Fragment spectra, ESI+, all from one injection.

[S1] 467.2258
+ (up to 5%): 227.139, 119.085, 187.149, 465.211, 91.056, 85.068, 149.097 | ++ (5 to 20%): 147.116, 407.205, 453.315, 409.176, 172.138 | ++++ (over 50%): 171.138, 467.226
Best ion formula, uncertain: C22H36NaO9+. A better scan would help confirm this. RT = 5.0 min.
Fragment ions: 119.085 C9H11+; 147.116 C11H15+; 171.138 C10H19O2+; 467.226 C22H36NaO9+ (precursor)

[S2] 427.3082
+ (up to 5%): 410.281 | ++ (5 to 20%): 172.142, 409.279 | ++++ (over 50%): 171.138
Candidate ion formulas, none certain: C25H39N4O2+ (score 0.28, explains 57%). RT = 5.0 min

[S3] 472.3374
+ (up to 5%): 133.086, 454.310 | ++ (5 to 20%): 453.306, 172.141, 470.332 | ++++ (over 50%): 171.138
Candidate ion formulas, none certain: C24H46N3O6+ (score 0.20, explains 53%). RT = 5.0 min

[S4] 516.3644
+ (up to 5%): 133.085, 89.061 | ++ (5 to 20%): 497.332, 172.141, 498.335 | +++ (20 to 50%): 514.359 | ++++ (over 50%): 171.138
Candidate ion formulas, none certain: C26H50N3O7+ (score 0.16, explains 47%). RT = 5.0 min

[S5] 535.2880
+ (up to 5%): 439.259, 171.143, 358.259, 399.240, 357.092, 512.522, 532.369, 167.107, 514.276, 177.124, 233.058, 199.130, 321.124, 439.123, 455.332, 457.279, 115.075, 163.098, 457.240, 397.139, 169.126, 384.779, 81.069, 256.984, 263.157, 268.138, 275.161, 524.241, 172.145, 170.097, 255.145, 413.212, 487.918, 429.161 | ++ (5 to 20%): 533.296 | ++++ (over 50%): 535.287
Mass differences fit C6H6 to 457.240, SO3 to 455.332. Small ions: 115.075 C6H11O2+, 81.069 C6H9+. RT = 5.0 min

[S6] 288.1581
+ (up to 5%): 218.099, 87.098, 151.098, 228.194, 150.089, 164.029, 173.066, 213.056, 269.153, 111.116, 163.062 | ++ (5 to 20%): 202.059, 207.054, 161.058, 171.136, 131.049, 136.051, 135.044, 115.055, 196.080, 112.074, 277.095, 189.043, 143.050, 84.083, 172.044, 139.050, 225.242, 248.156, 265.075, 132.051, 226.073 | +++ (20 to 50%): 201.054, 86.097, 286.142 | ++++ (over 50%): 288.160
Best ion formula, uncertain: C17H22NO3+. A better scan would help confirm this. RT = 5.1 min

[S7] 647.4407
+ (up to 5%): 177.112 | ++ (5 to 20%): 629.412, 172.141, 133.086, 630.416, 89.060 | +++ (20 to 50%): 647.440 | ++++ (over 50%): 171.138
Candidate ion formulas, none certain: C40H59N2O5+ (score 0.36, explains 72%). Small ions: 133.086 C6H13O3+, 89.060 C4H9O2+. RT = 5.1 min

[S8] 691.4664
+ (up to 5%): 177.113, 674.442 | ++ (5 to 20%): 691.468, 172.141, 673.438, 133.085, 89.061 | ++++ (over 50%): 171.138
[M+NH4]+ of C32H64O14; best candidate, uncertain: CCCCCCCC(=O)OCCOCCOCCOCCOCCOCCOCCOCCOCCOCCOCCOCCO. What was isolated is the M+1 isotope of that ion. RT = 5.1 min

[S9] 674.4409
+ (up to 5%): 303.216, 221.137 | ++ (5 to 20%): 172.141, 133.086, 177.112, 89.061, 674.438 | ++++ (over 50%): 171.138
Candidate ion formulas, none certain: C35H65NO9P+ (score 0.12, explains 78%). Small ions: 133.086 C6H13O3+. RT = 5.1 min

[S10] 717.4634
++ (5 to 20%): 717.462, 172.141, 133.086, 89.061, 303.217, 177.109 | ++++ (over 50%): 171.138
[M+H]+ of C34H68O15, probably CCCCCCCC(=O)OCCOCCOCCOCCOCCOCCOCCOCCOCCOCCOCCOCCOCCO. Likely class: Fatty Acyls. RT = 5.1 min.
Candidates for C34H68O15 [M+H]+, with the chance of each: 0.75 CCCCCCCC(=O)OCCOCCOCCOCCOCCOCCOCCOCCOCCOCCOCCOCCOCCO; 0.25 none of these
Fragment ions: 133.086 C6H13O3+ from *CCOCCOCCO; 171.138 C10H19O2+ from *CCOC(=O)CCCCCCC; 303.217 C16H31O5+ from *CCOCCOCCOCCOC(=O)CCCCCCC; 717.462 C34H69O15+ (precursor)

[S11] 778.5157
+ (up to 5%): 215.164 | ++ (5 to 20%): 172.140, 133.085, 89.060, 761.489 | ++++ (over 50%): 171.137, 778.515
[M+NH4]+ of C36H72O16, probably CCCCCCCC(=O)OCCOCCOCCOCCOCCOCCOCCOCCOCCOCCOCCOCCOCCOCCO. Likely class: Fatty Acyls. RT = 5.1 min.
Candidates for C36H72O16 [M+NH4]+, with the chance of each: 0.72 CCCCCCCC(=O)OCCOCCOCCOCCOCCOCCOCCOCCOCCOCCOCCOCCOCCOCCO; 0.04 CCCCC(CC)C(=O)OCCOCCOCCOCCOCCOCCOCCOCCOCCOCCOCCOCCOCCOCCO; 0.24 none of these
Fragment ions: 89.060 C4H9O2+ from *CCOCCO; 133.085 C6H13O3+ from *CCOCCOCCO; 171.137 C10H19O2+ from *CCOC(=O)CCCCCCC; 761.489 C36H73O16+; 778.515 C36H76NO16+ (precursor)

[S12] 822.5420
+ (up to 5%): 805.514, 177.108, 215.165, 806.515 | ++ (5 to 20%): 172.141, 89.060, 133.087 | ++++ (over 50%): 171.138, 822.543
[M+NH4]+ of C38H76O17, probably CCCCCCCC(=O)OCCOCCOCCOCCOCCOCCOCCOCCOCCOCCOCCOCCOCCOCCOCCO. RT = 5.1 min.
Candidates for C38H76O17 [M+NH4]+, with the chance of each: 0.73 CCCCCCCC(=O)OCCOCCOCCOCCOCCOCCOCCOCCOCCOCCOCCOCCOCCOCCOCCO; 0.04 CCCCC(CC)C(=O)OCCOCCOCCOCCOCCOCCOCCOCCOCCOCCOCCOCCOCCOCCOCCO; 0.23 none of these
Fragment ions: 89.060 C4H9O2+ from *CCOCCO; 171.138 C10H19O2+ from *CCOC(=O)CCCCCCC; 805.514 C38H77O17+; 822.543 C38H80NO17+ (precursor)

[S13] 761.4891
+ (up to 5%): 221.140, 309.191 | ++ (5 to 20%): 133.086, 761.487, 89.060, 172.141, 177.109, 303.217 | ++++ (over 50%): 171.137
[M+H]+ of C36H72O16; best candidate, uncertain: CCCCCCCC(=O)OCCOCCOCCOCCOCCOCCOCCOCCOCCOCCOCCOCCOCCOCCO. RT = 5.1 min.
Candidates for C36H72O16 [M+H]+, with the chance of each: 0.68 CCCCCCCC(=O)OCCOCCOCCOCCOCCOCCOCCOCCOCCOCCOCCOCCOCCOCCO; 0.06 CCCCC(CC)C(=O)OCCOCCOCCOCCOCCOCCOCCOCCOCCOCCOCCOCCOCCOCCO; 0.26 none of these
Fragment ions: 89.060 C4H9O2+; 133.086 C6H13O3+; 171.137 C10H19O2+; 303.217 C16H31O5+; 761.487 C36H73O16+ (precursor)

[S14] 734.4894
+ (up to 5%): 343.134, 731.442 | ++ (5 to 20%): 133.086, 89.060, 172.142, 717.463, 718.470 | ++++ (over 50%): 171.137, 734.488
[M+NH4]+ of C34H68O15, probably CCCCCCCC(=O)OCCOCCOCCOCCOCCOCCOCCOCCOCCOCCOCCOCCOCCO. Likely class: Fatty Acyls. RT = 5.1 min.
Candidates for C34H68O15 [M+NH4]+, with the chance of each: 0.72 CCCCCCCC(=O)OCCOCCOCCOCCOCCOCCOCCOCCOCCOCCOCCOCCOCCO; 0.04 CCCCC(CC)C(=O)OCCOCCOCCOCCOCCOCCOCCOCCOCCOCCOCCOCCOCCO; 0.24 none of these
Fragment ions: 89.060 C4H9O2+ from *CCOCCO; 133.086 C6H13O3+ from *CCOCCOCCO; 171.137 C10H19O2+ from *CCOC(=O)CCCCCCC; 717.463 C34H69O15+; 734.488 C34H72NO15+ (precursor)

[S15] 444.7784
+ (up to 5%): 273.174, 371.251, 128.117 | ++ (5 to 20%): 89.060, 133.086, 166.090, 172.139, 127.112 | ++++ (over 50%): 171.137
Small ions: 133.086 C6H13O3+, 127.112 C8H15O+, 89.060 C4H9O2+. RT = 5.2 min

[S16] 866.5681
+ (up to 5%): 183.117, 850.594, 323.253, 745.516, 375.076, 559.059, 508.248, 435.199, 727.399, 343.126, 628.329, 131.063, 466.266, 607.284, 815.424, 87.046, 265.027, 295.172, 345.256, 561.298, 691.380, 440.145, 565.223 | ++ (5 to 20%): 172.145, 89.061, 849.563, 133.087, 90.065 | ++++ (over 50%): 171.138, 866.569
[M+NH4]+ of C40H80O18; best candidate, uncertain: CCCCCCCC(=O)OCCOCCOCCOCCOCCOCCOCCOCCOCCOCCOCCOCCOCCOCCOCCOCCO. A better scan would help confirm this. RT = 5.2 min.
Candidates for C40H80O18 [M+NH4]+, with the chance of each: 0.68 CCCCCCCC(=O)OCCOCCOCCOCCOCCOCCOCCOCCOCCOCCOCCOCCOCCOCCOCCOCCO; 0.32 none of these
Fragment ions: 171.138 C10H19O2+; 183.117 C14H15+; 866.569 C40H84NO18+ (precursor)

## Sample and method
Sample origin: Homo sapiens
Instrument: maXis impact HD
Preparation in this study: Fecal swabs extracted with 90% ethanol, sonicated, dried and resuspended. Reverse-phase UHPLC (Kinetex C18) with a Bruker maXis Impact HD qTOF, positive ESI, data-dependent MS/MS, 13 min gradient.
Extract: 90% ethanol-water
Method: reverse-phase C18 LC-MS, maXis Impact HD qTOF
Material: stool (fecal swab)
Study: American Gut Phase 1 - Metabolomics
Keywords: human, stool, fecal, metabolome
